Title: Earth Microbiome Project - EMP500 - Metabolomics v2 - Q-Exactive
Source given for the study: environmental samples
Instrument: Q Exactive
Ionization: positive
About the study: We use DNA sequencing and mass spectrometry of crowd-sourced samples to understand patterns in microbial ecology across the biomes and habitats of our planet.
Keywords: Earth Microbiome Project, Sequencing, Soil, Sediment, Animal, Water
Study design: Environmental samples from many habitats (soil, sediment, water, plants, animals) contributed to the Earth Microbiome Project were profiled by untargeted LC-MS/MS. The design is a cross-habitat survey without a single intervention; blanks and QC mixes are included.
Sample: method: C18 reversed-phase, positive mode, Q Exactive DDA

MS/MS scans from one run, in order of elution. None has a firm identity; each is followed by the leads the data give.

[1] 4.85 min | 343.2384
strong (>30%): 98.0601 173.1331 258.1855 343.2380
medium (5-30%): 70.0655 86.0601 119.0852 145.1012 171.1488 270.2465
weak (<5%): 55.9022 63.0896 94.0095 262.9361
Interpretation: Candidate ion formulas, none certain: C21H31N2O2+, score 0.87. The first would be C21H30N2O2 as [M+H]+. Assuming C21H31N2O2+: main product ions: 258.1855 C17H24NO+, 173.1331 C13H17+, 171.1488 C9H19N2O+, 145.1012 C11H13+, 119.0852 C9H11+, 98.0601 C5H8NO+, 86.0601 C4H8NO+, 70.0655 C4H8N+. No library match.

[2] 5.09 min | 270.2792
strong (>30%): 211.2057 [C14H27O+ (C3H9N lost)] 270.2793 [precursor]
medium (5-30%): 57.0704 [C4H9+] 60.0813 [C3H10N+] 71.0859 [C5H11+] 81.0701 [C6H9+] 85.1013 [C6H13+] 95.0856 [C7H11+] 155.1431 [C10H19O+]
weak (<5%): 67.0546 85.0650
Interpretation: [M]+ of C17H36NO; best candidate, uncertain: trimethyl(5-oxotetradecyl)azanium, CCCCCCCCCC(=O)CCCC[N+](C)(C)C. Estimated probability 0.55.
Chance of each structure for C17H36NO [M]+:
  trimethyl(5-oxotetradecyl)azanium, CCCCCCCCCC(=O)CCCC[N+](C)(C)C 55%
  none of these 45%

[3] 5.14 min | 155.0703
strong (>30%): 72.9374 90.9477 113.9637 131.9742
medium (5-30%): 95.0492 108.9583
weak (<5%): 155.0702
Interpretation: Composition C8H11O3+; not identified further. Much of the strong signal is not assigned to this ion.

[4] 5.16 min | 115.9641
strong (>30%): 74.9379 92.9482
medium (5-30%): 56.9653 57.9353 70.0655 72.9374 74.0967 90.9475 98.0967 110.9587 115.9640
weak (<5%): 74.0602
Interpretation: Likely inorganic or metal-containing ion. Estimated probability 0.80.

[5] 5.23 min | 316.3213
strong (>30%): 316.3207 [precursor]
medium (5-30%): 58.0656 [C3H8N+] 59.0736 60.0811 [C3H10N+]
weak (<5%): 81.0699 [C6H9+] 95.0855 [C7H11+] 109.1010 [C8H13+] 118.0481 181.0060
Interpretation: Ion formula probably C19H42NO2+. Estimated probability 0.86.
Chance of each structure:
  15,16-dihydroxyhexadecyl(trimethyl)azanium, C[N+](C)(C)CCCCCCCCCCCCCCC(O)CO as [M]+ 5%
  [14-hydroxy-12-(2-hydroxyethyl)tetradecyl]-trimethylazanium, C[N+](C)(C)CCCCCCCCCCCC(CCO)CCO as [M]+ 4%
  10-hydroxynonadecan-2-one, CCCCCCCCCC(O)CCCCCCCC(C)=O as [M+NH4]+ 4%
  none of these 87%

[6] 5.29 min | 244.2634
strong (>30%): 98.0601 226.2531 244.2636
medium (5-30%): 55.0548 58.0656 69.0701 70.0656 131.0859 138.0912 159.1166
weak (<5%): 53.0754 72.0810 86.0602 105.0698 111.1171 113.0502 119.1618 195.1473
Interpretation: Ion C15H34NO+, likely [M+H]+ of C15H33NO; structure open.

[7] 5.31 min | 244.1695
strong (>30%): 98.0600 [C5H8NO+] 226.2531 244.1694 [precursor]
medium (5-30%): 58.0656 [C3H8N+] 70.0656 [C4H8N+] 138.0916 [C8H12NO+] 159.1170 [C12H15+ (C4H7NO lost)]
weak (<5%): 72.0809 86.0601 [C4H8NO+] 131.0854 [C10H11+] 133.1003 149.8225
Interpretation: Ion formula probably C16H22NO+. Estimated probability 0.88.

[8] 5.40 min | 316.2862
strong (>30%): 59.0734 87.0441 [C4H7O2+] 214.2166 [C13H28NO+] 256.2632 [C16H34NO+ (C2H4O2 lost)] 316.2843 [precursor]
medium (5-30%): 58.0656 [C3H8N+] 60.0812 [C3H10N+] 88.0757 [C4H10NO+] 102.0913 [C5H12NO+] 142.1590 [C9H20N+] 170.1906 [C11H24N+] 228.2331 [C14H30NO+ (C4H8O2 lost)] 298.3104
weak (<5%): 137.0171 154.0229 175.1602 184.2066 [C12H26N+] 215.9472 284.2938
Interpretation: Ion formula probably C18H38NO3+. Estimated probability 0.84.
